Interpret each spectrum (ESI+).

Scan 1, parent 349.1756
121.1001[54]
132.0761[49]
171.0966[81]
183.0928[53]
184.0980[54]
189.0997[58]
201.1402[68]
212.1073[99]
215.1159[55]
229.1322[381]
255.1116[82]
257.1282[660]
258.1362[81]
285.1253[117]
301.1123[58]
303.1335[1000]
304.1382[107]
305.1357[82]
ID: Ion C18H25N2O5+, likely [M+H]+ of C18H24N2O5; structure open. A better scan would help confirm this. Estimated probability 0.73. Observed at 2.9 min.
Peak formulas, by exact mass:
- m/z 303.1335 C16H19N2O4+ (C2H6O lost)
- m/z 257.1282 C15H17N2O2+ (C3H8O3 lost)
- m/z 255.1116 C15H15N2O2+ (C3H10O3 lost)
- m/z 229.1322 C14H17N2O+
- m/z 215.1159 C13H15N2O+
- m/z 212.1073 C14H14NO+
- m/z 189.0997 C11H13N2O+
- m/z 121.1001 C9H13+

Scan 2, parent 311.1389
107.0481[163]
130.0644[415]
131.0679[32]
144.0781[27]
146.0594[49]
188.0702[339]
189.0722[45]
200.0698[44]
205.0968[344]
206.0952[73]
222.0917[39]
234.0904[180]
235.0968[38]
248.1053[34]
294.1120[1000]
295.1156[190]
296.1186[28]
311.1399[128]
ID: [M+H]+ of C18H18N2O3; a weak lead is O=C(O)C(Cc1c[nH]c2ccccc12)NCc1ccc(O)cc1 or something close to it. Estimated probability 0.52. Observed at 2.5 min.
Structure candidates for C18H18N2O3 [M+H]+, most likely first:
- O=C(O)C(Cc1c[nH]c2ccccc12)NCc1ccc(O)cc1 0.31
- none of these 0.69
Peak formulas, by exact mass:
- m/z 311.1399 precursor
- m/z 294.1120 C18H16NO3+ (NH3 lost)
- m/z 234.0904 C16H12NO+ (C2H7NO2 lost)
- m/z 206.0952 C15H12N+
- m/z 205.0968 C11H13N2O2+
- m/z 200.0698 C12H10NO2+
- m/z 188.0702 C11H10NO2+
- m/z 146.0594 C9H8NO+
- m/z 130.0644 C9H8N+
- m/z 107.0481 C7H7O+

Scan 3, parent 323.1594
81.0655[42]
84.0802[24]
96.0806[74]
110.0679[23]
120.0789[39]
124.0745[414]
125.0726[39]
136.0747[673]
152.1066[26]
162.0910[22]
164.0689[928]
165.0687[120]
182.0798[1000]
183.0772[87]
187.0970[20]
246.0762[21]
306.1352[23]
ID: Ion formula probably C16H23N2O5+. Estimated probability 0.51. Observed at 2.6 min.
Peak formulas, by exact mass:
- m/z 182.0798 C9H12NO3+
- m/z 165.0687 C13H9+
- m/z 164.0689 C9H10NO2+
- m/z 136.0747 C8H10NO+
- m/z 124.0745 C7H10NO+
- m/z 96.0806 C6H10N+

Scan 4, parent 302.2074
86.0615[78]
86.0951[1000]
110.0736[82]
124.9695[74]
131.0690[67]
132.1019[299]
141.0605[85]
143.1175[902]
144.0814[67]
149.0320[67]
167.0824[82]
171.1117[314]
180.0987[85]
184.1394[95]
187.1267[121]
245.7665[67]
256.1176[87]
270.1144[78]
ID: Ion C14H28N3O4+, likely [M+H]+ of C14H27N3O4; structure open. Estimated probability 0.71. Observed at 2.5 min.
Structure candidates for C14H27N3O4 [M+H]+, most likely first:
- Gly-Leu-Leu, CC(C)CC(NC(=O)C(CC(C)C)NC(=O)CN)C(=O)O 0.14
- Gly-Leu-Ile, CCC(C)C(NC(=O)C(CC(C)C)NC(=O)CN)C(=O)O 0.11
- Gly-Ile-Ile, CCC(C)C(NC(=O)C(NC(=O)CN)C(C)CC)C(=O)O 0.09
- Gly-Ile-Leu, CCC(C)C(NC(=O)CN)C(=O)NC(CC(C)C)C(=O)O 0.08
- none of these 0.58
Peak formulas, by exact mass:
- m/z 171.1117 C8H15N2O2+
- m/z 149.0320 C7H5N2O2+
- m/z 143.1175 C7H15N2O+
- m/z 132.1019 C6H14NO2+
- m/z 131.0690 C6H11O3+
- m/z 86.0951 C5H12N+

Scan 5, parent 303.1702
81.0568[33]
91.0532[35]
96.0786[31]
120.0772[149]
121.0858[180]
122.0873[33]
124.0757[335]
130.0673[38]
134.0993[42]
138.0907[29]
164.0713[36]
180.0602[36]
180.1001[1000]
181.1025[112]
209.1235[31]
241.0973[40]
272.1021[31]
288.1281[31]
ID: Ion formula probably C17H23N2O3+. Estimated probability 0.53. Observed at 2.6 min.
Peak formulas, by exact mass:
- m/z 241.0973 C14H13N2O2+ (C3H10O lost)
- m/z 180.1001 C10H14NO2+
- m/z 124.0757 C7H10NO+
- m/z 121.0858 C5H13O3+

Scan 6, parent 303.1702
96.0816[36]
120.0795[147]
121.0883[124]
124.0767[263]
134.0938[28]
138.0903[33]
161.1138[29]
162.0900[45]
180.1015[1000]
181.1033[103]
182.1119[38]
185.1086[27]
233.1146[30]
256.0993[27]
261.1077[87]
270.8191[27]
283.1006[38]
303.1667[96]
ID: Ion C17H23N2O3+, likely [M+H]+ of C17H22N2O3; structure open. A better scan would help confirm this. Estimated probability 0.78. Observed at 2.6 min.
Peak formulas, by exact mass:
- m/z 303.1667 precursor
- m/z 180.1015 C10H14NO2+
- m/z 162.0900 C10H12NO+
- m/z 120.0795 C8H10N+

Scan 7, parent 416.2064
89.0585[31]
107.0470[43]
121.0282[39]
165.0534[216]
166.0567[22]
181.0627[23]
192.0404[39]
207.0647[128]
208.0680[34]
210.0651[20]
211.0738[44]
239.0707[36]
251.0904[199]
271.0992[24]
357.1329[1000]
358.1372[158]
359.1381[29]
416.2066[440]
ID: Ion formula probably C23H30NO6+. Estimated probability 0.82. Observed at 2.7 min.
Peak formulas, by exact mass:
- m/z 416.2066 precursor
- m/z 357.1329 C20H21O6+ (C3H9N lost)
- m/z 251.0904 C13H15O5+
- m/z 211.0738 C14H11O2+
- m/z 207.0647 C11H11O4+
- m/z 165.0534 C9H9O3+
- m/z 107.0470 C7H7O+

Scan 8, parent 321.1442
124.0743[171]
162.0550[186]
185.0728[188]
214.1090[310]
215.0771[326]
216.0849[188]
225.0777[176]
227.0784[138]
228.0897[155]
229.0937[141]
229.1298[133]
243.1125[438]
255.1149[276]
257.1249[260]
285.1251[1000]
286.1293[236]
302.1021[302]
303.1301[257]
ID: Ion formula probably C16H21N2O5+. Estimated probability 0.53. Observed at 2.7 min.
Structure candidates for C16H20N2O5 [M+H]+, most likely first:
- Cc1ncc(CO)c(Cc2nc(C)c(O)c(CO)c2CO)c1O 0.14
- Cc1ncc(CO)c(C(CO)c2[nH]cc(C)c(=O)c2CO)c1O 0.04
- 5-(3-carboxypropanoylamino)-2-piperidin-1-ylbenzoic acid, O=C(O)CCC(=O)Nc1ccc(N2CCCCC2)c(C(=O)O)c1 0.03
- none of these 0.79
Peak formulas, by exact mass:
- m/z 303.1301 C16H19N2O4+ (H2O lost)
- m/z 257.1249 C15H17N2O2+ (CH2O2 + H2O lost)
- m/z 243.1125 C14H15N2O2+ (C2H6O3 lost)
- m/z 229.0937 C13H13N2O2+ (C3H8O3 lost)
- m/z 227.0784 C13H11N2O2+ (C3H10O3 lost)
- m/z 216.0849 C9H14NO5+
- m/z 162.0550 C9H8NO2+
- m/z 124.0743 C7H10NO+

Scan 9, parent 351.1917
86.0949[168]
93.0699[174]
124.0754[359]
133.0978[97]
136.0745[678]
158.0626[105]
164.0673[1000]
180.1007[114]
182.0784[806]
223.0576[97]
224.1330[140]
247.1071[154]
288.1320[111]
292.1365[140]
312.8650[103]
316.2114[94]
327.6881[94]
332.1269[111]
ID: Ion formula probably C18H27N2O5+. Estimated probability 0.56. Observed at 2.9 min.
Structure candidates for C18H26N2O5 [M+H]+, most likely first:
- CN(C)c1ccc(C(=O)OCC(=O)NC2CCCCC(O)C2)cc1O (in silico) 0.17
- none of these 0.83
Peak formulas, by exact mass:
- m/z 247.1071 C13H15N2O3+
- m/z 223.0576 C11H11O5+
- m/z 182.0784 C9H12NO3+
- m/z 180.1007 C10H14NO2+
- m/z 136.0745 C8H10NO+
- m/z 124.0754 C7H10NO+
- m/z 93.0699 C7H9+
- m/z 86.0949 C5H12N+

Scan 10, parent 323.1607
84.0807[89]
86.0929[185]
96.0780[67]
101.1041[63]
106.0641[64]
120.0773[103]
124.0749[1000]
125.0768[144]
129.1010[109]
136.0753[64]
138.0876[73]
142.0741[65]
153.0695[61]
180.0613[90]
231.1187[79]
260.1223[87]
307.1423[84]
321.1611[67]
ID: Ion C16H23N2O5+, likely [M+H]+ of C16H22N2O5; structure open. A better scan would help confirm this. Estimated probability 0.71. Observed at 2.5 min.
Peak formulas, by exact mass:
- m/z 153.0695 C12H9+
- m/z 136.0753 C8H10NO+
- m/z 129.1010 C6H13N2O+
- m/z 124.0749 C7H10NO+
- m/z 106.0641 C7H8N+
- m/z 84.0807 C5H10N+

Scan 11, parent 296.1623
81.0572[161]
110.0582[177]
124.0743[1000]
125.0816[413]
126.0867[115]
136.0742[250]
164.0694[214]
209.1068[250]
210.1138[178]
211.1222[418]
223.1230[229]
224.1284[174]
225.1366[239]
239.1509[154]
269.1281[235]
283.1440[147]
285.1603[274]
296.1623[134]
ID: Ion formula probably C19H22NO2+. Another ion of the same compound would help confirm this. Some main peaks are unassigned, so the spectrum may be mixed. Observed at 2.9 min.

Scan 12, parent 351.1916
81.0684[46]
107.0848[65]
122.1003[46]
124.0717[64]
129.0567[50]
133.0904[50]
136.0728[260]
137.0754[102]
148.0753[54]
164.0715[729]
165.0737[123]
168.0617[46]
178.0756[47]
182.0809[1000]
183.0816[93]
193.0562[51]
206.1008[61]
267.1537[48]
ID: Ion C18H27N2O5+, likely [M+H]+ of C18H26N2O5; structure open. A better scan would help confirm this. Estimated probability 0.74. Observed at 2.8 min.
Peak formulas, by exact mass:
- m/z 206.1008 C8H16NO5+
- m/z 182.0809 C9H12NO3+
- m/z 148.0753 C9H10NO+
- m/z 107.0848 C8H11+
- m/z 81.0684 C6H9+

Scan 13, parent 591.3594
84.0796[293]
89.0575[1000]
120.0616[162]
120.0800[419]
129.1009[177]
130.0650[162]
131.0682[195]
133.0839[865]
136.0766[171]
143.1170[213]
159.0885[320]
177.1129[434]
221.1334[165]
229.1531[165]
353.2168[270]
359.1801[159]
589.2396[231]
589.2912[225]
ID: By mass alone: 130.0650 C9H8N+, 120.0800 C8H10N+, 84.0796 C5H10N+. Formula: undetermined. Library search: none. Observed at 2.6 min.

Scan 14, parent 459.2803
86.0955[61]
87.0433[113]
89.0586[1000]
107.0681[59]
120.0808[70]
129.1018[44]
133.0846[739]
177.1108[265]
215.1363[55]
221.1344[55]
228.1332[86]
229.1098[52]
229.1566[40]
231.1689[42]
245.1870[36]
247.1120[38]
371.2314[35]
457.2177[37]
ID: [M+H]+ of C20H42O11, probably decaethylene glycol, OCCOCCOCCOCCOCCOCCOCCOCCOCCOCCO. Likely class: Organooxygen compounds. Estimated probability 0.86. Observed at 2.5 min.
Structure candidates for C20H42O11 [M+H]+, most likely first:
- decaethylene glycol, OCCOCCOCCOCCOCCOCCOCCOCCOCCOCCO 0.86
- none of these 0.14
Peak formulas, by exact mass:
- m/z 177.1108 C8H17O4+ (piece *CCOCCOCCOCCO)
- m/z 133.0846 C6H13O3+ (piece *CCOCCOCCO)
- m/z 107.0681 C4H11O3+ (piece *OCCOCCO)
- m/z 89.0586 C4H9O2+ (piece *CCOCCO)
- m/z 87.0433 C4H7O2+

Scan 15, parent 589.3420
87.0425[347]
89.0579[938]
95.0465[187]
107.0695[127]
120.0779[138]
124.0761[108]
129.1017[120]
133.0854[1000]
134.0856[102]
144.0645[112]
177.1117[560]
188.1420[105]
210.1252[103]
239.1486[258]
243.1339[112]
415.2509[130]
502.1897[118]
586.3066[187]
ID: By mass alone: 144.0645 C6H10NO3+, 124.0761 C7H10NO+, 107.0695 C4H11O3+, 89.0579 C4H9O2+, 87.0425 C4H7O2+. Formula: undetermined. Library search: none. Observed at 2.7 min.

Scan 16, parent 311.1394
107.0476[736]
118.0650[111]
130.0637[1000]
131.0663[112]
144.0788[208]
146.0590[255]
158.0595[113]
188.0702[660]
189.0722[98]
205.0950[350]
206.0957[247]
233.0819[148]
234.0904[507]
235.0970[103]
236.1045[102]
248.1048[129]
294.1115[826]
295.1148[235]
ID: [M+H]+ of C18H18N2O3; a weak lead is O=C(O)C(Cc1c[nH]c2ccccc12)NCc1ccc(O)cc1 or something close to it. Estimated probability 0.52. Observed at 2.5 min.
Structure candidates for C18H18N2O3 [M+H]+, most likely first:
- O=C(O)C(Cc1c[nH]c2ccccc12)NCc1ccc(O)cc1 0.31
- none of these 0.69
Peak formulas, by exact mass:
- m/z 294.1115 C18H16NO3+ (NH3 lost)
- m/z 248.1048 C17H14NO+ (CH5NO2 lost)
- m/z 236.1045 C16H14NO+ (C2H5NO2 lost)
- m/z 234.0904 C16H12NO+ (C2H7NO2 lost)
- m/z 206.0957 C15H12N+
- m/z 205.0950 C11H13N2O2+
- m/z 188.0702 C11H10NO2+
- m/z 158.0595 C10H8NO+
- m/z 146.0590 C9H8NO+
- m/z 144.0788 C10H10N+
- m/z 130.0637 C9H8N+
- m/z 118.0650 C8H8N+
- m/z 107.0476 C7H7O+

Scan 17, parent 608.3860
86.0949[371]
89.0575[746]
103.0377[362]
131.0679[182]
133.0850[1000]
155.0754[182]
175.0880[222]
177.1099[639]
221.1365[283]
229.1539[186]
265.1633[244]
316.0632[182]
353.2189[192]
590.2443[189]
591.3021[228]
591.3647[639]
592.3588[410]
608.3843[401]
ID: Ion formula probably C26H58NO14+. Observed at 2.6 min.

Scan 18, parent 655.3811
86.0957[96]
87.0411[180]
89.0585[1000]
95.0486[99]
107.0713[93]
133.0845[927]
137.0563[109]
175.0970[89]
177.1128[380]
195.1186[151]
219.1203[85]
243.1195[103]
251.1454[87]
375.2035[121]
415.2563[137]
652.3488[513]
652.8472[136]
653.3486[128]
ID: By mass alone: 89.0585 C4H9O2+, 86.0957 C5H12N+. Formula: undetermined. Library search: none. Observed at 2.8 min.

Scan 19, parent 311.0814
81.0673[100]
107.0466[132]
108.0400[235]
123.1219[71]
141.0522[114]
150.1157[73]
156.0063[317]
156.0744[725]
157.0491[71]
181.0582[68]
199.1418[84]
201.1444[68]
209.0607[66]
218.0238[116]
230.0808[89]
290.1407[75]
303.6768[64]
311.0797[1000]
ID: [M+H]+ of C12H14N4O4S; best candidate, uncertain: Sulfadimethoxine, COc1cc(NS(=O)(=O)c2ccc(N)cc2)nc(OC)n1. Estimated probability 0.58. Observed at 2.9 min.
Structure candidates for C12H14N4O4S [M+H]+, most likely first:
- Sulfadimethoxine, COc1cc(NS(=O)(=O)c2ccc(N)cc2)nc(OC)n1 0.58
- sulphamoprine, COc1cc(OC)nc(NS(=O)(=O)c2ccc(N)cc2)n1 0.15
- Sulfadoxine, COc1ncnc(NS(=O)(=O)c2ccc(N)cc2)c1OC 0.07
- none of these 0.20
Peak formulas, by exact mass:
- m/z 311.0797 precursor
- m/z 181.0582 C8H9N2O3+
- m/z 156.0744 C6H10N3O2+

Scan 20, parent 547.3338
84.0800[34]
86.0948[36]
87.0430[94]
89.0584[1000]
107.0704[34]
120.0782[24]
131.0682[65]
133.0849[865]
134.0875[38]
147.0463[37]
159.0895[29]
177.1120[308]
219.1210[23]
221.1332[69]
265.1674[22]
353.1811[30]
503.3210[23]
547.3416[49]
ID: [M+H]+ of C24H50O13; best candidate, uncertain: dodecaethylene glycol, OCCOCCOCCOCCOCCOCCOCCOCCOCCOCCOCCOCCO. Likely class: Organooxygen compounds. Estimated probability 0.68. Observed at 2.6 min.
Structure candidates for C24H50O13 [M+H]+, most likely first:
- dodecaethylene glycol, OCCOCCOCCOCCOCCOCCOCCOCCOCCOCCOCCOCCO 0.68
- none of these 0.32
Peak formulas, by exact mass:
- m/z 177.1120 C8H17O4+
- m/z 133.0849 C6H13O3+
- m/z 131.0682 C6H11O3+
- m/z 89.0584 C4H9O2+
- m/z 87.0430 C4H7O2+

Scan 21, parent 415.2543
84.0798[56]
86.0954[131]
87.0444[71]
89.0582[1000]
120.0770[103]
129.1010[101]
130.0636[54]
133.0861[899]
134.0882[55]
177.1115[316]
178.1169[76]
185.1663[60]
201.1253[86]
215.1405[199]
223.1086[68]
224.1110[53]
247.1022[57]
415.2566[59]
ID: By mass alone: 89.0582 C4H9O2+, 87.0444 C4H7O2+, 86.0954 C5H12N+, 84.0798 C5H10N+. Formula: undetermined. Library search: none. Observed at 2.5 min.

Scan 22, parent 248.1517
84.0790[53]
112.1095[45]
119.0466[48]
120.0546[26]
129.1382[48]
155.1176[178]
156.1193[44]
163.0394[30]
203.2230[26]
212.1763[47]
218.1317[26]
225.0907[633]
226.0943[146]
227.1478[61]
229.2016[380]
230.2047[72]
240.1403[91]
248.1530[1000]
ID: By mass alone: 129.1382 C7H17N2+, 84.0790 C5H10N+. Formula: undetermined. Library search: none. Observed at 2.4 min.

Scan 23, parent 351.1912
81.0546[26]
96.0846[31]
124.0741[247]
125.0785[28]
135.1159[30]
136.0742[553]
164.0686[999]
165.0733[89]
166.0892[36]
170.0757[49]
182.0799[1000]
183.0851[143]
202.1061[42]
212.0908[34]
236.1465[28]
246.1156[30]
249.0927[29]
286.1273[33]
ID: Ion formula probably C18H27N2O5+. A better scan would help confirm this. Estimated probability 0.73. Observed at 2.8 min.
Peak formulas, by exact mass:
- m/z 202.1061 C9H16NO4+
- m/z 182.0799 C9H12NO3+
- m/z 164.0686 C9H10NO2+
- m/z 136.0742 C8H10NO+
- m/z 124.0741 C7H10NO+

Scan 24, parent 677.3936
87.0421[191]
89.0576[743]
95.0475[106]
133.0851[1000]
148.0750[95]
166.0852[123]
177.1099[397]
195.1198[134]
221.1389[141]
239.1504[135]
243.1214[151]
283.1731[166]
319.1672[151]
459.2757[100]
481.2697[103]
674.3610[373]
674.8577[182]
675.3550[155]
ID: By mass alone: 87.0421 C4H7O2+. Formula: undetermined. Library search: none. Observed at 2.8 min.

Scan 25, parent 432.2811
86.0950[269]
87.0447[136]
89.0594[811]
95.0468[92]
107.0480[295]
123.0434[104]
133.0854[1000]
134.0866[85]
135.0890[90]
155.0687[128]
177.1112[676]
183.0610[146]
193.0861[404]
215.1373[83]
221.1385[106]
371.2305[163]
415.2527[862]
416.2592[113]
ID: Ion formula probably C18H42NO10+. Another ion of the same compound would help confirm this. Estimated probability 0.87. Observed at 2.5 min.
Peak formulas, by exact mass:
- m/z 415.2527 C18H39O10+ (NH3 lost)
- m/z 221.1385 C10H21O5+
- m/z 193.0861 C11H13O3+
- m/z 177.1112 C8H17O4+
- m/z 155.0687 C8H11O3+
- m/z 133.0854 C6H13O3+
- m/z 123.0434 C7H7O2+
- m/z 107.0480 C7H7O+
- m/z 89.0594 C4H9O2+
- m/z 87.0447 C4H7O2+

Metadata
Species: Homo sapiens
Instrument: maXis
Study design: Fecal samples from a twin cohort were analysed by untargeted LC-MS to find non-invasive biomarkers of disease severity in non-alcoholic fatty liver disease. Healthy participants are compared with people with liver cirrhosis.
Run details: material: feces; extract: methanol-water (1:1); clinical group: healthy; method: reverse phase C18, ESI positive, maXis II
Data set: twin study
Keywords: fecal, NAFLD, twins
